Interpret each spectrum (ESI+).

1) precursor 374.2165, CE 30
abundant, above 40% of base peak: m/z 116.071 [C5H10NO2+],169.087 [C9H13O3+],88.076 [C4H10NO+],123.080 [C8H11O+]
less abundant, 10-40%: m/z 98.984,70.066 [C4H8N+],58.066 [C3H8N+],111.081 [C7H11O+],97.065 [C6H9O+],155.071 [C8H11O3+],201.994,137.096 [C9H13O+],238.184
Call: Tentative composition C18H32NO7+. RT = 555 s.
Possible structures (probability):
  CC(=O)CCCC(C)C(O)C1OC(C2(C)CCC(=O)O2)CC1C(=O)O as [M+NH4]+, p=16%
  CC(=O)OCC1OC(CCN(C)CCC(=O)O)C(C)C(C)C1OC(C)=O as [M+H]+, p=3%
  none of these, p=81%

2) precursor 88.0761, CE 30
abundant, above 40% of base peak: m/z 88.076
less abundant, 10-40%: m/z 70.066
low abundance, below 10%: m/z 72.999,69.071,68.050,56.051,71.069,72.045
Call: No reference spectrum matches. No formula scored well. Mass differences fit H2O to 70.066. RT = 555 s

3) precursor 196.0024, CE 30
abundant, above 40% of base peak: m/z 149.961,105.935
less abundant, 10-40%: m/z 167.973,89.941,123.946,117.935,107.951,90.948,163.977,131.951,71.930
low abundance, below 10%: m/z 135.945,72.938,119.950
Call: Reads as inorganic or metal-containing ion. RT = 555 s

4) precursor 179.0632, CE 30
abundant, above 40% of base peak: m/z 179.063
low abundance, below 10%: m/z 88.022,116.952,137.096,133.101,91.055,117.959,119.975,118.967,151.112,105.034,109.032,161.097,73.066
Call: Reads as inorganic or metal-containing ion. This scan alone may not settle the call. RT = 555 s

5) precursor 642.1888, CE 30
abundant, above 40% of base peak: m/z 217.063,179.049,336.100,233.059
less abundant, 10-40%: m/z 220.042,160.043 [C6H10NO2S+],162.022,218.058 [C12H10O4+•],335.108,76.022 [C2H6NS+],308.089,116.071 [C5H10NO2+],176.071 [C10H10NO2+],290.096
Call: Ion C26H36N5O10S2+, likely [M+H]+ of C26H35N5O10S2; structure open. Likely class: Carboxylic acids and derivatives. RT = 556 s

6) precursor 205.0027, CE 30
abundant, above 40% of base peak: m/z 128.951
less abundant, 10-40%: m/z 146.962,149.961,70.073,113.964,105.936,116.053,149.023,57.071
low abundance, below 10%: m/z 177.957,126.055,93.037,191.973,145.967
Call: Reads as inorganic or metal-containing ion. RT = 557 s

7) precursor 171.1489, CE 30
abundant, above 40% of base peak: m/z 171.149 [precursor],89.072 [C3H9N2O+]
less abundant, 10-40%: m/z 72.045 [C3H6NO+]
low abundance, below 10%: m/z 83.086 [C6H11+],111.081,92.051,69.071,93.058,125.096,157.018,55.055,109.101,158.017,153.092
Call: [M+H]+ of C9H18N2O; best candidate, uncertain: 3-Cyclohexyl-1,1-dimethylurea, CN(C)C(=O)NC1CCCCC1. RT = 557 s.
Possible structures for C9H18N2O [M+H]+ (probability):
  3-Cyclohexyl-1,1-dimethylurea, CN(C)C(=O)NC1CCCCC1, p=66%
  none of these, p=34%

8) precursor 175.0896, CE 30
abundant, above 40% of base peak: m/z 88.022 [C3H6NS+],130.032 [C5H8NOS+]
less abundant, 10-40%: m/z 175.089 [precursor]
low abundance, below 10%: m/z 117.980,114.957,115.964,132.967,98.960,116.973,113.964,161.971,131.036,84.960,132.080
Call: Ion C7H15N2OS+, likely [M+H]+ of C7H14N2OS; structure open. RT = 558 s.
Possible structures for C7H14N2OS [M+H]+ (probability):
  N,N-dimethylmorpholine-4-carbothioamide, CN(C)C(=S)N1CCOCC1, p=37%
  none of these, p=63%

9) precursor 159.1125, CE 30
abundant, above 40% of base peak: m/z 72.045 [C3H6NO+],114.055 [C5H8NO2+]
less abundant, 10-40%: m/z 159.114 [precursor]
low abundance, below 10%: m/z 84.960,70.029,127.980,72.938,73.048,113.060,81.071,145.990,90.948,131.975,99.081
Call: [M+H]+ of C7H14N2O2; best candidate, uncertain: N,N-dimethylmorpholine-4-carboxamide, CN(C)C(=O)N1CCOCC1. RT = 558 s.
Possible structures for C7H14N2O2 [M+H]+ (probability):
  N,N-dimethylmorpholine-4-carboxamide, CN(C)C(=O)N1CCOCC1, p=55%
  none of these, p=45%

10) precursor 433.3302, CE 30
abundant, above 40% of base peak: m/z 71.086 [C5H11+],149.023 [C8H5O3+],85.102 [C6H13+],57.071 [C4H9+]
less abundant, 10-40%: m/z 89.060,133.086
low abundance, below 10%: m/z 169.085,93.988,125.871,358.671,242.979,72.925
Call: Tentative composition C27H45O4+. This spectrum alone may not be enough to confirm it. RT = 559 s

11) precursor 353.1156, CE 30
abundant, above 40% of base peak: m/z 174.059 [C7H12NO2S+],160.043 [C6H10NO2S+],128.053 [C6H10NS+]
less abundant, 10-40%: m/z 309.128 [C15H21N2O3S+],263.122 [C14H19N2OS+],177.102 [C10H13N2O+],136.076 [C8H10NO+],217.064
low abundance, below 10%: m/z 146.064 [C6H12NOS+],100.040 [C4H6NO2+],59.061 [C2H7N2+],114.038 [C5H8NS+],175.061,91.055 [C7H7+]
Call: [M+H]+ of C16H20N2O5S; best candidate, uncertain: Benzylpenicilloic acid, CC1(C)SC(C(NC(=O)Cc2ccccc2)C(=O)O)NC1C(=O)O. Likely class: Carboxylic acids and derivatives. RT = 560 s.
Possible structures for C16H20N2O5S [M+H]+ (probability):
  Benzylpenicilloic acid, CC1(C)SC(C(NC(=O)Cc2ccccc2)C(=O)O)NC1C(=O)O, p=69%
  CC1(C)C(C(=O)O)N2C(=O)C(NC(=O)Cc3ccccc3)C2[SH]1O, p=7%
  none of these, p=24%

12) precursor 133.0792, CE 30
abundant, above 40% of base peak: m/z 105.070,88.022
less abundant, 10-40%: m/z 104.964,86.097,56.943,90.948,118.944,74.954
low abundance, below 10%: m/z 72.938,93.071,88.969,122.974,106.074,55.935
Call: Tentative composition C5H13N2S+. Some main peaks are unassigned, so the spectrum may be mixed. RT = 561 s

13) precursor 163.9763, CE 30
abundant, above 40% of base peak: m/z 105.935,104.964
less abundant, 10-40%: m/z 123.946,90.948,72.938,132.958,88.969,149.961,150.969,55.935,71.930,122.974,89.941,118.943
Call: Reads as inorganic or metal-containing ion. RT = 562 s

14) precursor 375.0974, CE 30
abundant, above 40% of base peak: m/z 253.133 [C14H18N2NaO+]
less abundant, 10-40%: m/z 331.106
low abundance, below 10%: m/z 254.133,104.053 [C4H10NS+],199.085,101.060,169.087,123.080,216.063,88.076,109.066,115.076,158.057,321.170
Call: Ion C16H20N2NaO5S+, likely [M+Na]+ of C16H20N2O5S; structure open. This scan alone may not settle the call. RT = 562 s.
Possible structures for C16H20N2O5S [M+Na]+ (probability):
  Benzylpenicilloic acid, CC1(C)SC(C(NC(=O)Cc2ccccc2)C(=O)O)NC1C(=O)O, p=43%
  CC(C)(S)C(NC=C(NC(=O)Cc1ccccc1)C(=O)O)C(=O)O, p=8%
  CC1(C)C(C(=O)O)N2C(=O)C(NC(=O)Cc3ccccc3)C2[SH]1O, p=4%
  none of these, p=45%

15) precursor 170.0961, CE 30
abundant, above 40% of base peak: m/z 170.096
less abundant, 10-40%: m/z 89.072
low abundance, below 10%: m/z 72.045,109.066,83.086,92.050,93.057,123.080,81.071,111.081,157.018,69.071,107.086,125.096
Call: The ion is C12H12N+. RT = 562 s

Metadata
Source: Homo sapiens
Acquired on: Agilent 6545 QTOF
Genotype: control (empty vector)
Extract: 80% methanol
Material: breast cancer cells
Strain: MDA-MB-231
This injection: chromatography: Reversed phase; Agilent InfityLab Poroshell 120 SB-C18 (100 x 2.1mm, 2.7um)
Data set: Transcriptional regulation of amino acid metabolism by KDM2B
